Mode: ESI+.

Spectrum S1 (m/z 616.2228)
Masse 93.0337 Int. 61 "C6H5O+"
Masse 109.0290 Int. 60 "C6H5O2+"
Masse 121.0284 Int. 370 "C7H5O2+"
Masse 127.0389 Int. 50 "C6H7O3+"
Masse 139.0388 Int. 171 "C7H7O3+"
Masse 149.0598 Int. 104 "C9H9O2+"
Masse 161.0587 Int. 106
Masse 177.0543 Int. 190 "C10H9O3+"
Masse 181.0854 Int. 134 "C10H13O3+"
Masse 191.0701 Int. 124 "C11H11O3+"
Masse 193.0855 Int. 138 "C11H13O3+"
Masse 209.0805 Int. 999 "C11H13O4+"
Masse 265.0716 Int. 71 "C13H13O6+"
Masse 283.0807 Int. 220 "C13H15O7+"
Masse 294.8484 Int. 46
Masse 383.1480 Int. 97
Masse 436.4077 Int. 50
Masse 516.5589 Int. 54
Interpretation: Ion C27H38NO15+, likely [M+NH4]+ of C27H34O15; structure open. It comes off at 238 s.
Structure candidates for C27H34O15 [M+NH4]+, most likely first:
  Pentaacetyl geniposide, COC(=O)C1=COC(OC2OC(COC(C)=O)C(OC(C)=O)C(OC(C)=O)C2OC(C)=O)C2C(COC(C)=O)=CCC12, p=0.35
  none of these, p=0.65

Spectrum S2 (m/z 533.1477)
Masse 227.0522 Int. 503 "C8H12NaO6+"
Masse 329.0836 Int. 999 "C12H18NaO9+"
Masse 533.1468 Int. 488 "precursor"
Interpretation: Tentatively CC(=O)OCC1OC(OC2(COC(C)=O)OC(CO)C(O)C2O)C(OC(C)=O)C(O)C1OC(C)=O or a related isomer (C20H30O15, [M+Na]+). Class: Carboxylic acids and derivatives. It comes off at 237 s.
Structure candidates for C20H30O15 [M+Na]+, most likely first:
  CC(=O)OCC1OC(OC2(COC(C)=O)OC(CO)C(O)C2O)C(OC(C)=O)C(O)C1OC(C)=O, p=0.11
  CC(=O)OCC1OC(OC2(COC(C)=O)OC(CO)C(O)C2O)C(OC(C)=O)C(OC(C)=O)C1O, p=0.11
  none of these, p=0.78

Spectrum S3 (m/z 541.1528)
Masse 203.0522 Int. 55 "C6H12NaO6+"
Masse 361.0884 Int. 845 "C16H18NaO8+"
Masse 379.0991 Int. 680 "C16H20NaO9+"
Masse 541.1512 Int. 999 "precursor"
Interpretation: [M+Na]+ of C22H30O14; probably Sibiricose A5, COc1cc(C=CC(=O)OC2C(O)C(CO)OC2(CO)OC2OC(CO)C(O)C(O)C2O)ccc1O or a near isomer. It comes off at 238 s.
Structure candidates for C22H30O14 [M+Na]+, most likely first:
  Sibiricose A5, COc1cc(C=CC(=O)OC2C(O)C(CO)OC2(CO)OC2OC(CO)C(O)C(O)C2O)ccc1O, p=0.08
  COc1cc(C=CC(=O)OCC2OC(CO)(OC3OC(CO)C(O)C(O)C3O)C(O)C2O)ccc1O, p=0.04
  none of these, p=0.88

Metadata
Species: Hechtia texensis
MS platform: Orbitrap Fusion
Study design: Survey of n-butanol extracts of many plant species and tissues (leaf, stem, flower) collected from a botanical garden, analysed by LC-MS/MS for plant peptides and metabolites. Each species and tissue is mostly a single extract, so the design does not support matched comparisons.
Setting: botanical garden, adult live plants
Material: stem
Dataset: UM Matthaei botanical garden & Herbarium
Tags: Plant peptides
